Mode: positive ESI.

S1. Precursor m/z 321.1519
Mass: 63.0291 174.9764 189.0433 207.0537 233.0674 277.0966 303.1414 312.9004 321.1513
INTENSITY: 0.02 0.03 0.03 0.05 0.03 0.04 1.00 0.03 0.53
label: - - - - - - [C12H24NaO7+ (loss of H2O)] - [C12H26NaO8+ precursor]
Annotation?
Best ion formula, uncertain: C12H26NaO8+. This scan alone may not settle the call. Estimated probability 0.84. Eluted at 79 s.

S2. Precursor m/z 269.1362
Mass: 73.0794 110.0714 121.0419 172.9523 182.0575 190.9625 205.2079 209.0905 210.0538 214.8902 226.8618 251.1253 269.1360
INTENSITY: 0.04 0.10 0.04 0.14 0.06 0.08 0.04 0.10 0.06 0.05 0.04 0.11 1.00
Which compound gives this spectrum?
Best ion formula, uncertain: C12H22NaO5+. This scan alone may not settle the call. Eluted at 79 s.

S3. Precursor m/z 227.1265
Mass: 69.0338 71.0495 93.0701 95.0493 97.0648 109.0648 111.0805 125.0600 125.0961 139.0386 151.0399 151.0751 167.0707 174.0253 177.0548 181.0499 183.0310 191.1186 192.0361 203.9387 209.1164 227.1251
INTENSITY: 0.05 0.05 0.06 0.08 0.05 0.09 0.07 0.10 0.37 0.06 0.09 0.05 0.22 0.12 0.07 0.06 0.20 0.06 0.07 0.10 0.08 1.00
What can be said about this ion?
Mass differences fit H2O to 209.1164. Fragments with one fitting formula: 167.0707 C9H11O3+, 125.0961 C8H13O+, 125.0600 C7H9O2+, 111.0805 C7H11O+, 109.0648 C7H9O+, 97.0648 C6H9O+, 95.0493 C6H7O+, 93.0701 C7H9+, 71.0495 C4H7O+, 69.0338 C4H5O+. Eluted at 83 s.

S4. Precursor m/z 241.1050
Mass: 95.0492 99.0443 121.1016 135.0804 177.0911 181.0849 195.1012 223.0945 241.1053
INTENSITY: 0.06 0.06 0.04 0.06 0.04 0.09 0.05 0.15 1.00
label: [C6H7O+] [C5H7O2+] [C9H13+] [C9H11O+] - - - [C10H16NaO4+ (loss of H2O)] [C10H18NaO5+ precursor]
What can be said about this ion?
Best ion formula, uncertain: C10H18NaO5+. This scan alone may not settle the call. Estimated probability 0.72. Eluted at 85 s.

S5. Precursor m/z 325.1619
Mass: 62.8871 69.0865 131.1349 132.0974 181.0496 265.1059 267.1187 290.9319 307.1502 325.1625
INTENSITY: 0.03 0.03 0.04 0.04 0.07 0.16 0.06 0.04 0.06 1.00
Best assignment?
Best ion formula, uncertain: C15H26NaO6+. This scan alone may not settle the call. Eluted at 86 s.

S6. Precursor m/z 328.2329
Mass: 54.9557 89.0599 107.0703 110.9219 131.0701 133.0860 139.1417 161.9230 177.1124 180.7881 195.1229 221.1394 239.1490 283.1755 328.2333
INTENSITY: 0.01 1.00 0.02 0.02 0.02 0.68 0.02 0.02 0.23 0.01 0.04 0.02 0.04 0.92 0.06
label: - [C4H9O2+] - - - [C6H13O3+] - - [C8H17O4+] - [C8H19O5+] - - [C12H27O7+ (loss of C2H7N)] [C14H34NO7+ precursor]
Identity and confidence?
Tentatively CCOCCOCCOCCOCCOCCOCCO (C14H30O7, [M+NH4]+). Estimated probability 0.63. Eluted at 89 s.
Candidates for C14H30O7 [M+NH4]+, with the chance of each: 63% CCOCCOCCOCCOCCOCCOCCO; 37% not listed

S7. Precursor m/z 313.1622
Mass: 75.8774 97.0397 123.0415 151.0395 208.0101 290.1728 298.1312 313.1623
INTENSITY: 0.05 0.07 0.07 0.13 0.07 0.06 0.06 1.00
label: - - [C5H8NaO2+] [C8H7O3+] - - - [C14H26NaO6+ precursor]
Identity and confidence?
Best ion formula, uncertain: C14H26NaO6+. This scan alone may not settle the call. Estimated probability 0.80. Eluted at 93 s.

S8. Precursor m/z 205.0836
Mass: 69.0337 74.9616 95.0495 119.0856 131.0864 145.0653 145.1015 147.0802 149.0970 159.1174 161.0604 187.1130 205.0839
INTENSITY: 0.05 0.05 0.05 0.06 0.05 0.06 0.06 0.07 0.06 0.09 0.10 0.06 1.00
label: [C4H5O+] - [C6H7O+] [C9H11+ (loss of CH3NaO3)] [C10H11+ (loss of H3NaO3)] [C10H9O+ (loss of H5NaO2)] - [C10H11O+ (loss of H3NaO2)] - - - - [C10H14NaO3+ precursor]
Identity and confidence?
Best ion formula, uncertain: C10H14NaO3+. This scan alone may not settle the call. Estimated probability 0.85. Eluted at 94 s.

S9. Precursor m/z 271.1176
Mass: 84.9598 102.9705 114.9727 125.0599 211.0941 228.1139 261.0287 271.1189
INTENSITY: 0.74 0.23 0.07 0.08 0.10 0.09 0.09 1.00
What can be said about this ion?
Mass differences fit C6H10O4 to 125.0599. Fragments with one fitting formula: 125.0599 C7H9O2+. Eluted at 96 s.

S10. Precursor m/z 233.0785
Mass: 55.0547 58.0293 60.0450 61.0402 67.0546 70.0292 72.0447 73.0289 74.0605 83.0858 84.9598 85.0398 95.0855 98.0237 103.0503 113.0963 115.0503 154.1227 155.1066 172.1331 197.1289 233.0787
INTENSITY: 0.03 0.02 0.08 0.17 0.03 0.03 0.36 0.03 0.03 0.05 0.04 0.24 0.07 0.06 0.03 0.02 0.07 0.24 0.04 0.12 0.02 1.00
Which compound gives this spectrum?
Fragments with one fitting formula: 115.0503 C4H7N2O2+, 113.0963 C7H13O+, 103.0503 C3H7N2O2+, 98.0237 C4H4NO2+, 95.0855 C7H11+, 85.0398 C3H5N2O+, 83.0858 C6H11+, 74.0605 C3H8NO+, 73.0289 C3H5O2+, 72.0447 C3H6NO+, 70.0292 C3H4NO+, 67.0546 C5H7+, 60.0450 C2H6NO+, 58.0293 C2H4NO+, 55.0547 C4H7+. Eluted at 97 s.

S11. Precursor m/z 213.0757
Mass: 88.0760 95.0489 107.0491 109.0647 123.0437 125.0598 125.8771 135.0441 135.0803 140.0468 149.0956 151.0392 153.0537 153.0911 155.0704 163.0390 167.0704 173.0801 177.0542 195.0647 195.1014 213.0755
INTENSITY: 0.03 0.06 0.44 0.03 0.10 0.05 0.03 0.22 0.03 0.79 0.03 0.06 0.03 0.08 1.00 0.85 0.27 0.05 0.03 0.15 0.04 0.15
label: - [C6H7O+] [C7H7O+] - [C7H7O2+ (loss of C3H6O3)] [C7H9O2+ (loss of C3H4O3)] - [C8H7O2+ methylenedioxybenzyl or methoxybenzoyl] - [C7H8O3+•] - [C8H7O3+ (loss of C2H6O2)] - - [C8H11O3+ (*c1cc(OC)c(O)c(OC)c1)] [C9H7O3+ (loss of CH6O2)] [C9H11O3+ (loss of CH2O2)] - - [C10H11O4+ (loss of H2O)] - [C10H13O5+ precursor]
What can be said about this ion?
Likely Danielone, COc1cc(C(=O)CO)cc(OC)c1O (C10H12O5, [M+H]+). Estimated probability 0.75. Eluted at 97 s.
Candidates for C10H12O5 [M+H]+, with the chance of each: 75% Danielone, COc1cc(C(=O)CO)cc(OC)c1O; 25% not listed

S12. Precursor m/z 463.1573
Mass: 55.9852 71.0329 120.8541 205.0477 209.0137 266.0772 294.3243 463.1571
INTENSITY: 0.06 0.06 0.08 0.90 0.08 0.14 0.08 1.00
label: - - - [C9H10NaO4+] - [C11H15NaO6+•] - [C21H28NaO10+ precursor]
What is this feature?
Best ion formula, uncertain: C21H28NaO10+. Estimated probability 0.71. Eluted at 97 s.

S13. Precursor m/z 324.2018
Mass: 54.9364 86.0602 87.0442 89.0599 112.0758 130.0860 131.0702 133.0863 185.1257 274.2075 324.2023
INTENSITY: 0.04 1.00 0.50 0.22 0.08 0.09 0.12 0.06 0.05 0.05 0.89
label: - [C4H8NO+] [C4H7O2+] [C4H9O2+] [C6H10NO+] [C6H12NO2+] [C6H11O3+] [C6H13O3+] - - [C14H30NO7+ precursor]
Best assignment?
Best ion formula, uncertain: C14H30NO7+. Estimated probability 0.70. Eluted at 100 s.
Candidates for C14H29NO7 [M+H]+, with the chance of each: 21% CC(=O)NCCOCCOCCOCCOCCOCCO; 7% NCCCC(=O)OCCOCCOCCOCCOCCO (in silico); 4% CC(=O)OCCOCCOCCOCCOCCOCCN; 68% not listed

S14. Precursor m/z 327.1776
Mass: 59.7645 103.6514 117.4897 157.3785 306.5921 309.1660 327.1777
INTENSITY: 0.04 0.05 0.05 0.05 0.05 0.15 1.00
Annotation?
Best ion formula, uncertain: C15H28NaO6+. This scan alone may not settle the call. Eluted at 102 s.

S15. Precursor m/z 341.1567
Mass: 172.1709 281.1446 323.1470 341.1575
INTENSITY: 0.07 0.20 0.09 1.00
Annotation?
Best ion formula, uncertain: C15H26NaO7+. Another ion of the same compound would help confirm this. Eluted at 104 s.

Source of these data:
Source: Homo sapiens
Acquired on: Q Exactive
Sample metadata: material: saliva swab; treatment: bacteriophage therapy with antibiotics; method: C18 reverse phase, positive ESI, Q Exactive; extract: methanol-water (4:1); time: day 9; clinical group: Staphylococcus aureus device infection
Title: Bacteriophage
Accession: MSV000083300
